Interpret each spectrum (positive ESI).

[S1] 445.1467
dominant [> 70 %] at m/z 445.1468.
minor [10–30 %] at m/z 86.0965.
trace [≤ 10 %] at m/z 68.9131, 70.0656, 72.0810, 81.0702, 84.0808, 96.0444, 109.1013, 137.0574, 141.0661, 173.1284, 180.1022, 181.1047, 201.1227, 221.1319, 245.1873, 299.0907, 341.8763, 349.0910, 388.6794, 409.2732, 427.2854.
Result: Ranked ion formulas (unconfirmed): C19H21N6O7+, score 0.16. By mass alone: 141.0661 C6H9N2O2+, 109.1013 C8H13+, 96.0444 C5H6NO+, 86.0965 C5H12N+, 84.0808 C5H10N+, 81.0702 C6H9+, 72.0810 C4H10N+, 70.0656 C4H8N+. It comes off at 195 s.

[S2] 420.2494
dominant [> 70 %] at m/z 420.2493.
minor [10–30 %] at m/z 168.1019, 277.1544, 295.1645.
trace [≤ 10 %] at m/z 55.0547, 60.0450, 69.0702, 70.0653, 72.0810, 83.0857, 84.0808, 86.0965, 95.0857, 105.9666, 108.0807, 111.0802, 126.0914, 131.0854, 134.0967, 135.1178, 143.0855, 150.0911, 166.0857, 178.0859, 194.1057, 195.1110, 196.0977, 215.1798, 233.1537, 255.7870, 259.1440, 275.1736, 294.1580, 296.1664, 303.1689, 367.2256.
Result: Best ion formula, uncertain: C22H34N3O5+. This scan alone may not settle the call. It comes off at 196 s.
Fragment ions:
- 420.2493 C22H34N3O5+ precursor
- 295.1645 C15H23N2O4+ (C7H11NO lost)
- 277.1544 C15H21N2O3+ (C7H13NO2 lost)
- 259.1440 C15H19N2O2+ (C7H15NO3 lost)
- 215.1798 C16H23+
- 194.1057 C10H14N2O2+•
- 168.1019 C9H14NO2+
- 166.0857 C9H12NO2+
- 150.0911 C9H12NO+
- 134.0967 C9H12N+
- 126.0914 C7H12NO+
- 108.0807 C7H10N+
- 86.0965 C5H12N+
- 83.0857 C6H11+
- 72.0810 C4H10N+
- 70.0653 C4H8N+
- 55.0547 C4H7+

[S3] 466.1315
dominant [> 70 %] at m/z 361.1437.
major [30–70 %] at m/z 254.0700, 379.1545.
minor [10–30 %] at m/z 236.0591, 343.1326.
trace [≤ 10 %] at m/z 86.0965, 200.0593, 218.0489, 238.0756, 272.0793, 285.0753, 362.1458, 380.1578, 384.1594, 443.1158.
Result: Ranked ion formulas (unconfirmed): C17H28N3O8S2+, score 0.10. It comes off at 197 s.

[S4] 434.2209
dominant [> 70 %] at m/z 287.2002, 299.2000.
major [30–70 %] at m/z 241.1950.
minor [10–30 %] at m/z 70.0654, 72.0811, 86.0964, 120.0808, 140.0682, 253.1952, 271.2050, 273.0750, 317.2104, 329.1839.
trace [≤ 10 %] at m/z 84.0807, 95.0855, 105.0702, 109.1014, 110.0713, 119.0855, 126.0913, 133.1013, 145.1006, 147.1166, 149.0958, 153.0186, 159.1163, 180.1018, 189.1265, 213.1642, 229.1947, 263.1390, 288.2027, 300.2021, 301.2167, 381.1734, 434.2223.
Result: By mass alone: 120.0808 C8H10N+, 95.0855 C7H11+, 86.0964 C5H12N+, 72.0811 C4H10N+, 70.0654 C4H8N+. It comes off at 197 s.

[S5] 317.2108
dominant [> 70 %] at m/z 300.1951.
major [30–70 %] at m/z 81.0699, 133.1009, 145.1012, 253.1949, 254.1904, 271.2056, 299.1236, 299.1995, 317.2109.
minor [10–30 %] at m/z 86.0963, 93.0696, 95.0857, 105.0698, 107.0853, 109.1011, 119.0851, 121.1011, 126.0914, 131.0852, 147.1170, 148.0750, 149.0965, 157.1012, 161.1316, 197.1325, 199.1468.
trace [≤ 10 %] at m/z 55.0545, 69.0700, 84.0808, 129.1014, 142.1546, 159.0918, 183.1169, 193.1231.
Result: Precursor loses H2O to 299.1995, CH2O2 to 271.2056, CH2O2 + H2O to 253.1949. By mass alone: 157.1012 C12H13+, 149.0965 C10H13O+, 147.1170 C11H15+, 145.1012 C11H13+, 133.1009 C10H13+, 131.0852 C10H11+, 126.0914 C7H12NO+, 121.1011 C9H13+, 119.0851 C9H11+, 109.1011 C8H13+, 107.0853 C8H11+, 105.0698 C8H9+, 95.0857 C7H11+, 93.0696 C7H9+, 86.0963 C5H12N+, 84.0808 C5H10N+, 81.0699 C6H9+, 69.0700 C5H9+, 55.0545 C4H7+. It comes off at 198 s.

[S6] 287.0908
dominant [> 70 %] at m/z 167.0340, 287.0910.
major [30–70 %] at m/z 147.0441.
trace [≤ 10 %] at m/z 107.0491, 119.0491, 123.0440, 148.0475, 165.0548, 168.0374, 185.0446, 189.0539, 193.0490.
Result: [M+H]+ of C16H14O5, probably Sakuranetin, COc1cc(O)c2c(c1)OC(c1ccc(O)cc1)CC2=O. It comes off at 200 s.
Fragment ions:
- 287.0910 C16H15O5+ precursor
- 185.0446 C8H9O5+ (C8H6 lost)
- 167.0340 C8H7O4+ (C8H8O lost)
- 147.0441 C9H7O2+ (C7H8O3 lost)
- 119.0491 C8H7O+ (C8H8O4 lost)
Ranked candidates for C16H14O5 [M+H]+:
- Sakuranetin, COc1cc(O)c2c(c1)OC(c1ccc(O)cc1)CC2=O 0.74
- none of these 0.26

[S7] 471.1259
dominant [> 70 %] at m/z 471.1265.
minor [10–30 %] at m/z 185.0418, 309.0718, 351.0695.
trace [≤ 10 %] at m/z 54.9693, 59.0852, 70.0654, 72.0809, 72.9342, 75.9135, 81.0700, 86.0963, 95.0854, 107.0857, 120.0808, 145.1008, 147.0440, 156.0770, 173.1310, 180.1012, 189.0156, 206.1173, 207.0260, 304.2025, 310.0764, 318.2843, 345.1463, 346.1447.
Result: Ranked ion formulas (unconfirmed): C20H27N2O7S2+, score 0.09. By mass alone: 120.0808 C8H10N+, 107.0857 C8H11+, 86.0963 C5H12N+, 72.0809 C4H10N+, 70.0654 C4H8N+. It comes off at 201 s.

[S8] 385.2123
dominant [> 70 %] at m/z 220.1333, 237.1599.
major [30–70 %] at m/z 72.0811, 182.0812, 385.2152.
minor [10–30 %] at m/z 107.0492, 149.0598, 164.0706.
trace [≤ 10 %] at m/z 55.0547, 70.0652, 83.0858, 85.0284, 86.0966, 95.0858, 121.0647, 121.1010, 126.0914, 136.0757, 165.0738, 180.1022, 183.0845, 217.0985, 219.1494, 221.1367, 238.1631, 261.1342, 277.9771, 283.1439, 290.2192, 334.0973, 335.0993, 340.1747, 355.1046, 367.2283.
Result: Best ion formula, uncertain: C22H29N2O4+. It comes off at 204 s.
Fragment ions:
- 385.2152 C22H29N2O4+ precursor
- 237.1599 C13H21N2O2+ (C9H8O2 lost)
- 220.1333 C13H18NO2+ (C9H11NO2 lost)
- 219.1494 C13H19N2O+ (C9H10O3 lost)
- 182.0812 C9H12NO3+
- 164.0706 C9H10NO2+
- 149.0598 C9H9O2+
- 126.0914 C7H12NO+
- 121.0647 C8H9O+
- 107.0492 C7H7O+
- 83.0858 C6H11+
- 72.0811 C4H10N+

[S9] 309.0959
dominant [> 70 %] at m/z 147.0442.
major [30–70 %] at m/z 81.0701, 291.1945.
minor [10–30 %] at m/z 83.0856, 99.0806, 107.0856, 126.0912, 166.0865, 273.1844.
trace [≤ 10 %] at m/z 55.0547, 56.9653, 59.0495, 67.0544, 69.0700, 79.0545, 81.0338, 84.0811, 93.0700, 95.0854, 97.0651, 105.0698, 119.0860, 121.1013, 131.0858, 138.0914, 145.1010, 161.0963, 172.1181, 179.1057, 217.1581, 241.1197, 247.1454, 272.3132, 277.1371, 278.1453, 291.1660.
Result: Best ion formula, uncertain: C15H17O7+. This scan alone may not settle the call. It comes off at 208 s.
Fragment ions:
- 161.0963 C11H13O+ (C4H4O6 lost)
- 147.0442 C9H7O2+ (C6H10O5 lost)
- 145.1010 C11H13+ (C4H4O7 lost)
- 131.0858 C10H11+ (C5H6O7 lost)
- 121.1013 C9H13+ (C6H4O7 lost)
- 119.0860 C9H11+ (C6H6O7 lost)
- 107.0856 C8H11+
- 105.0698 C8H9+
- 99.0806 C6H11O+
- 97.0651 C6H9O+
- 95.0854 C7H11+
- 93.0700 C7H9+
- 83.0856 C6H11+
- 81.0701 C6H9+
- 81.0338 C5H5O+
- 79.0545 C6H7+
- 69.0700 C5H9+
- 67.0544 C5H7+
- 59.0495 C3H7O+
- 55.0547 C4H7+

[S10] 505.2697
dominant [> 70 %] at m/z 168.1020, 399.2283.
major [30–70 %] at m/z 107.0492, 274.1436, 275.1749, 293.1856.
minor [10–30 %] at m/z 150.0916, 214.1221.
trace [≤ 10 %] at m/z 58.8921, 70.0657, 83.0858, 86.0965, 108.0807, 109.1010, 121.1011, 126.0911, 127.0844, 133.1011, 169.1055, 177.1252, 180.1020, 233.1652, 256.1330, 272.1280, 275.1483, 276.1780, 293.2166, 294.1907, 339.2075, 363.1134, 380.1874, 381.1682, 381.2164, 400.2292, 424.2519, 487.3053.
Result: Likely formula C30H36N2O5 ([M+H]+, ion C30H37N2O5+). It comes off at 219 s.
Fragment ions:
- 399.2283 C23H31N2O4+ (C7H6O lost)
- 381.2164 C23H29N2O3+ (C7H8O2 lost)
- 380.1874 C23H26NO4+ (C7H11NO lost)
- 339.2075 C21H27N2O2+ (C9H10O3 lost)
- 293.1856 C16H25N2O3+
- 275.1749 C16H23N2O2+
- 274.1436 C16H20NO3+
- 272.1280 C16H18NO3+
- 256.1330 C16H18NO2+
- 214.1221 C14H16NO+
- 180.1020 C10H14NO2+
- 168.1020 C9H14NO2+
- 150.0916 C9H12NO+
- 126.0911 C7H12NO+
- 108.0807 C7H10N+
- 107.0492 C7H7O+

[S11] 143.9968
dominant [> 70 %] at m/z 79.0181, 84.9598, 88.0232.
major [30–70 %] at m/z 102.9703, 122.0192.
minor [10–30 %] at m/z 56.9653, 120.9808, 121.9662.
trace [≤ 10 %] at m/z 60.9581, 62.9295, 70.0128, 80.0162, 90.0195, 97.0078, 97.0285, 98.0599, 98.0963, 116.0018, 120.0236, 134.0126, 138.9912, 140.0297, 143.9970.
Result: By mass alone: 97.0285 C5H5O2+, 79.0181 C5H3O+. It comes off at 225 s.

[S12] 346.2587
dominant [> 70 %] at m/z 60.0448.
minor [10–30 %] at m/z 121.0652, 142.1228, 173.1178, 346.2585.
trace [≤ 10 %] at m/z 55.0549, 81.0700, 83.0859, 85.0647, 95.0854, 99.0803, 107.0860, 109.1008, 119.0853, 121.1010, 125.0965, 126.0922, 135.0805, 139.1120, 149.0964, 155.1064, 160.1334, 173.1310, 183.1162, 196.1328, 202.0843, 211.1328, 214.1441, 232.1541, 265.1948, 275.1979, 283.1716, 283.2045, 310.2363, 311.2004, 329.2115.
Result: Ion formula C18H36NO5+; adduct and structure open. This scan alone may not settle the call. It comes off at 225 s.
Fragment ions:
- 346.2585 C18H36NO5+ precursor
- 232.1541 C11H22NO4+ (C7H14O lost)
- 173.1178 C9H17O3+ (C9H19NO2 lost)
- 160.1334 C8H18NO2+ (C10H18O3 lost)
- 142.1228 C8H16NO+
- 139.1120 C9H15O+
- 121.0652 C8H9O+
- 85.0647 C5H9O+
- 60.0448 C2H6NO+

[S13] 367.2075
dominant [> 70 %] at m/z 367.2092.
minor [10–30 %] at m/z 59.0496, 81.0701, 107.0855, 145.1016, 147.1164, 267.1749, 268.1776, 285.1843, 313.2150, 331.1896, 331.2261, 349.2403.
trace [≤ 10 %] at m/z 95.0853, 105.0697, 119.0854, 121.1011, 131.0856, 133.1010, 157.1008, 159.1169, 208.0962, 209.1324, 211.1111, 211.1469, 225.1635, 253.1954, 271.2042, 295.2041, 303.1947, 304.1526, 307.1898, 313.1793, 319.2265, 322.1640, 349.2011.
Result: Likely formula C18H32O6 ([M+Na]+, ion C18H32NaO6+). It comes off at 229 s.
Fragment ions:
- 367.2092 C18H32NaO6+ precursor
- 307.1898 C18H27O4+ (H5NaO2 lost)
- 271.2042 C17H28NaO+ (CH4O5 lost)
- 225.1635 C17H21+ (CH11NaO6 lost)
- 211.1111 C15H15O+ (C3H17NaO5 lost)
- 209.1324 C16H17+ (C2H15NaO6 lost)
- 159.1169 C12H15+
- 157.1008 C12H13+
- 147.1164 C11H15+
- 145.1016 C11H13+
- 133.1010 C10H13+
- 131.0856 C10H11+
- 121.1011 C9H13+
- 119.0854 C9H11+
- 107.0855 C8H11+
- 105.0697 C8H9+
- 95.0853 C7H11+
- 81.0701 C6H9+
- 59.0496 C3H7O+

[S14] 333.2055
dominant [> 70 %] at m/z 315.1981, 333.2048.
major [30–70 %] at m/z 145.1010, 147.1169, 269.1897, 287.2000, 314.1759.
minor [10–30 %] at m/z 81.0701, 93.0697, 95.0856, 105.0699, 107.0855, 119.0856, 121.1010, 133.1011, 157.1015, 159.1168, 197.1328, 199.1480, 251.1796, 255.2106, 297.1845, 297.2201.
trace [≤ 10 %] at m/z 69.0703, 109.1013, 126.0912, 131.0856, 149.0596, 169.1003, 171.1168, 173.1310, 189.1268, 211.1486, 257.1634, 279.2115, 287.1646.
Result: Likely formula C20H28O4 ([M+H]+, ion C20H29O4+). It comes off at 236 s.
Fragment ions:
- 333.2048 C20H29O4+ precursor
- 297.1845 C20H25O2+ (2 H2O lost)
- 287.2000 C19H27O2+ (CH2O2 lost)
- 287.1646 C18H23O3+ (C2H6O lost)
- 269.1897 C19H25O+ (CH2O2 + H2O lost)
- 255.2106 C19H27+ (CH2O4 lost)
- 251.1796 C19H23+ (CH6O4 lost)
- 211.1486 C16H19+ (C4H10O4 lost)
- 199.1480 C15H19+ (C5H10O4 lost)
- 197.1328 C15H17+ (C5H12O4 lost)
- 189.1268 C13H17O+ (C7H12O3 lost)
- 171.1168 C13H15+ (C7H14O4 lost)
- 169.1003 C13H13+ (C7H16O4 lost)
- 159.1168 C12H15+ (C8H14O4 lost)
- 157.1015 C12H13+ (C8H16O4 lost)
- 149.0596 C9H9O2+ (C11H20O2 lost)
- 147.1169 C11H15+ (C9H14O4 lost)
- 145.1010 C11H13+ (C9H16O4 lost)
- 133.1011 C10H13+
- 131.0856 C10H11+
- 121.1010 C9H13+
- 119.0856 C9H11+
- 109.1013 C8H13+
- 107.0855 C8H11+
- 105.0699 C8H9+
- 95.0856 C7H11+
- 93.0697 C7H9+
- 81.0701 C6H9+
- 69.0703 C5H9+
Ranked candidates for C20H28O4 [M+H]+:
- CC(C)(O)c1ccc2c(c1)C(O)CC1C(C)(C(=O)O)CCCC21C 0.18
- CC12CCC3C4(C)CCCC5(C)C(=O)OC(C54)C(O)C3(CC1=O)C2 0.03
- none of these 0.79

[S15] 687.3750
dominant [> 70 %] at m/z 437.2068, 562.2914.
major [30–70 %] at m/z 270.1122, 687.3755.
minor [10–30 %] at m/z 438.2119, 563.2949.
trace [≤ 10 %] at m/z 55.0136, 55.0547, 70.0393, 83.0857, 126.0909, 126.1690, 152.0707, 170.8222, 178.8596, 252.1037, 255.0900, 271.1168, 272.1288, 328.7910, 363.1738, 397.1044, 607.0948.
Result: By mass alone: 83.0857 C6H11+, 55.0547 C4H7+. It comes off at 237 s.

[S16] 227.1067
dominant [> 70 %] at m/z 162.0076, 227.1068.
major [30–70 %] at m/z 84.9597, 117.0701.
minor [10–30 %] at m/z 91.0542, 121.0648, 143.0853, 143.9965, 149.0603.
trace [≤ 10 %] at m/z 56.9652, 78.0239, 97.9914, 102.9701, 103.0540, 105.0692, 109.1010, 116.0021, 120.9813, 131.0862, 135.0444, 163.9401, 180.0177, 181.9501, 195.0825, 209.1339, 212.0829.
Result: Ion formula C15H15O2+; adduct and structure open. It comes off at 244 s.

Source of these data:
Organism: Rattus norvegicus
MS platform: maXis
Method: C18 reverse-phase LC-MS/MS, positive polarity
Material: feces
Study: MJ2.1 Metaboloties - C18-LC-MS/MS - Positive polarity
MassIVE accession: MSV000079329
